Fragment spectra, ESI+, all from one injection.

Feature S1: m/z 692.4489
- 60.0810: 59 [C3H10N+]
- 86.0964: 289 [C5H12N+]
- 124.9999: 197 [C2H6O4P+]
- 184.0733: 1000 [C5H15NO4P+]
- 358.3001: 21
- 692.4517: 107 [C35H67NO10P+ precursor]
Which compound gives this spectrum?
Best ion formula, uncertain: C35H67NO10P+. tR 487 s.

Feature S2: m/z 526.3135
- 55.0545: 37
- 57.0337: 57 [C3H5O+]
- 57.0701: 264 [C4H9+]
- 60.0446: 65 [C2H6NO+]
- 60.0809: 187 [C3H10N+]
- 67.0542: 46 [C5H7+]
- 69.0699: 38
- 71.0729: 84
- 71.0855: 157 [C5H11+]
- 81.0698: 67 [C6H9+]
- 83.0854: 49 [C6H11+]
- 85.1011: 79 [C6H13+]
- 86.0963: 578 [C5H12N+]
- 87.0996: 127
- 88.0392: 459 [C3H6NO2+]
- 95.0854: 93 [C7H11+]
- 97.1011: 41 [C7H13+]
- 98.9841: 256 [H4O4P+]
- 104.1069: 1000 [C5H14NO+]
- 105.1103: 244
- 106.0499: 161 [C3H8NO3+]
- 109.1012: 44 [C8H13+]
- 124.9998: 330 [C2H6O4P+]
- 126.0034: 33
- 155.0102: 142 [C3H8O5P+]
- 173.0205: 40 [C3H10O6P+]
- 184.0732: 929 [C5H15NO4P+]
- 185.0767: 253
- 186.0770: 61
- 341.3044: 542 [C21H41O3+]
- 354.2997: 50 [C21H40NO3+]
- 421.2713: 107 [C21H42O6P+]
- 507.3616: 63
- 508.3638: 30
What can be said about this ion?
Tentatively the lipid LPS 18:0 (C24H48NO9P, [M+H]+). tR 490 s.

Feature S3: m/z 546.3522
- 57.0703: 50 [C4H9+]
- 60.0809: 52 [C3H10N+]
- 71.0730: 50
- 71.0855: 50 [C5H11+]
- 85.1014: 26
- 86.0963: 272 [C5H12N+]
- 88.0393: 23
- 95.0853: 26
- 104.1069: 1000 [C5H14NO+]
- 146.9826: 107 [C2H5NaO4P+]
- 146.9929: 21
- 341.3049: 75 [C21H41O3+]
- 432.2896: 21
- 487.2796: 352 [C23H45NaO7P+ (C3H9N lost)]
- 546.3517: 239 [C26H54NNaO7P+ precursor]
Identity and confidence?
C26H54NNaO7P+; most likely C26H54NO7P as [M+Na]+. No structure assigned. tR 491 s.

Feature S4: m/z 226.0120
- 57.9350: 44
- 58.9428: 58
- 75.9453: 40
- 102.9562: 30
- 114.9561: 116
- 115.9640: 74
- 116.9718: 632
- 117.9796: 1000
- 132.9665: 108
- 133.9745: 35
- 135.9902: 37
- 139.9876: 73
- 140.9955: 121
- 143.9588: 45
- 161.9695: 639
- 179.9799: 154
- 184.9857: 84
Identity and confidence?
Reads as inorganic or metal-containing ion. tR 496 s.

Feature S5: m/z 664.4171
- 60.0810: 63 [C3H10N+]
- 71.0729: 27
- 86.0964: 358 [C5H12N+]
- 98.9843: 27
- 124.9997: 220 [C2H6O4P+]
- 184.0733: 1000 [C5H15NO4P+]
- 664.4206: 76 [C33H63NO10P+ precursor]
What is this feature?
Best ion formula, uncertain: C33H63NO10P+. tR 500 s.

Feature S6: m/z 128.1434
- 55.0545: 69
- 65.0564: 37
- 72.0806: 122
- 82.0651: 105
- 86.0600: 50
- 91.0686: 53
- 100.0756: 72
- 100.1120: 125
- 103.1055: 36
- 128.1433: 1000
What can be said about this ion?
The ion is C8H18N+. tR 501 s.

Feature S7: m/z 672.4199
- 57.0700: 58 [C4H9+]
- 67.0542: 213 [C5H7+]
- 71.0729: 116
- 86.0964: 446 [C5H12N+]
- 109.1008: 131 [C8H13+]
- 138.0756: 59 [C4H12NO4+]
- 146.9813: 316 [C2H5NaO4P+]
- 379.3633: 86
- 489.3549: 439 [C28H50NaO5+]
- 613.3472: 1000 [C30H55NaO9P+ (C3H9N lost)]
- 672.4172: 536 [C33H64NNaO9P+ precursor]
Which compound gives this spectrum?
C33H64NNaO9P+; most likely C33H64NO9P as [M+Na]+. No structure assigned. Class: Glycerophospholipids. tR 502 s.

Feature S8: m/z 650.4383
- 60.0809: 56 [C3H10N+]
- 71.0728: 27
- 86.0963: 297 [C5H12N+]
- 98.9841: 27
- 124.9997: 193 [C2H6O4P+]
- 184.0732: 1000 [C5H15NO4P+]
- 650.4377: 108 [C33H65NO9P+ precursor]
Annotation?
Probably PC 25:1;O, C33H65NO9P, as [M]+. tR 503 s.

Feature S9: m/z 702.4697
- 56.9160: 35
- 60.0809: 48 [C3H10N+]
- 86.0963: 292 [C5H12N+]
- 124.9996: 237 [C2H6O4P+]
- 184.0733: 1000 [C5H15NO4P+]
- 255.1783: 52
- 521.3287: 51
- 702.4680: 71 [C37H69NO9P+ precursor]
Which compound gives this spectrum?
Best ion formula, uncertain: C37H69NO9P+. tR 503 s.

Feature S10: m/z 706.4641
- 60.0811: 60 [C3H10N+]
- 86.0963: 325 [C5H12N+]
- 98.9843: 29
- 104.1072: 31
- 124.9997: 239 [C2H6O4P+]
- 184.0732: 1000 [C5H15NO4P+]
- 706.4612: 99 [C36H69NO10P+ precursor]
Annotation?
The ion is C36H69NO10P+. tR 505 s.

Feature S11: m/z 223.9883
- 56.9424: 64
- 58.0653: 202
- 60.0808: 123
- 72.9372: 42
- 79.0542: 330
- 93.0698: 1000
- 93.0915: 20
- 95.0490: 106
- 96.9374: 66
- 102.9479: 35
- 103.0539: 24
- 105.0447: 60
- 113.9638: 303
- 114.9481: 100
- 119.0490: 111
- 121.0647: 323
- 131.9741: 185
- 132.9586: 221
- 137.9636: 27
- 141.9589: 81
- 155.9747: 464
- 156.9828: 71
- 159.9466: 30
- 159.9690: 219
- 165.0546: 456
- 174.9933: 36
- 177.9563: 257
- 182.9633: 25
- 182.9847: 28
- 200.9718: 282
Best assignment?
Reads as inorganic or metal-containing ion. tR 505 s.

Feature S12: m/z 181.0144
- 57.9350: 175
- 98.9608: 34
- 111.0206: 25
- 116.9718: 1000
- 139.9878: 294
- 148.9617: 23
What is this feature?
Reads as inorganic or metal-containing ion. tR 506 s.

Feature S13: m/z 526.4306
- 57.0336: 74 [C3H5O+]
- 57.0701: 439 [C4H9+]
- 60.0444: 168
- 67.0542: 65 [C5H7+]
- 69.0698: 64 [C5H9+]
- 69.9447: 26
- 70.0288: 31
- 71.0854: 308 [C5H11+]
- 81.0697: 104 [C6H9+]
- 83.0856: 64 [C6H11+]
- 85.1010: 103 [C6H13+]
- 88.0392: 758
- 89.0596: 561
- 95.0856: 192 [C7H11+]
- 96.9451: 29
- 97.1013: 61 [C7H13+]
- 98.9841: 352
- 106.0497: 279
- 109.1017: 49 [C8H13+]
- 122.8441: 31
- 133.0858: 261
- 153.1267: 33
- 155.0108: 271
- 170.9138: 34
- 173.0210: 92
- 177.1112: 71
- 267.2672: 45 [C18H35O+]
- 327.2013: 274 [C14H31O8+]
- 341.3041: 1000
- 354.3002: 88
- 421.2728: 188
- 454.7332: 34
- 512.9849: 34
Annotation?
Best ion formula, uncertain: C27H60NO8+. This scan alone may not settle the call. tR 508 s.

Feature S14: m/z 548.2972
- 57.0701: 57 [C4H9+]
- 69.0336: 72 [C4H5O+]
- 85.0282: 68 [C4H5O2+]
- 96.9350: 56
- 117.0692: 70 [C9H9+]
- 118.0582: 57
- 119.0855: 1000 [C9H11+]
- 133.0648: 79 [C9H9O+]
- 207.9977: 74 [C3H8NNaO6P+]
- 267.9582: 57
- 327.7648: 60
- 341.3000: 99
- 358.6994: 61
- 461.2629: 192 [C21H43NaO7P+ (C3H5NO2 lost)]
- 548.2935: 221 [C24H48NNaO9P+ precursor]
What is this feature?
Best ion formula, uncertain: C24H48NNaO9P+. Another ion of the same compound would help confirm this. tR 509 s.

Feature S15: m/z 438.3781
- 89.0596: 1000
- 105.1212: 72
- 133.0856: 333
- 177.1127: 98
- 239.1488: 871 [C10H23O6+]
Annotation?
C23H52NO6+; most likely C23H48O6 as [M+NH4]+. No structure assigned. Class: Organooxygen compounds. tR 510 s.
Chance of each structure for C23H48O6 [M+NH4]+: 2-[2-[2-[2-(2-tridecoxyethoxy)ethoxy]ethoxy]ethoxy]ethanol, CCCCCCCCCCCCCOCCOCCOCCOCCOCCO, p=0.15 | CCCCCCCCCCCC(C)OCCOCCOCCOCCOCCO (in silico), p=0.05 | none of these, p=0.80

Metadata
Sample origin: Mus musculus
MS platform: Q Exactive
Preparation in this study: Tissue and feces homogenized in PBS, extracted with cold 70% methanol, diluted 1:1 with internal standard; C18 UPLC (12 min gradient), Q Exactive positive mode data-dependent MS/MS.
Extract: 70% methanol
Material: gallbladder
Data set: BAAT knockout mouse metabolome
Tags: Mouse, bile acid, BAAT
Repository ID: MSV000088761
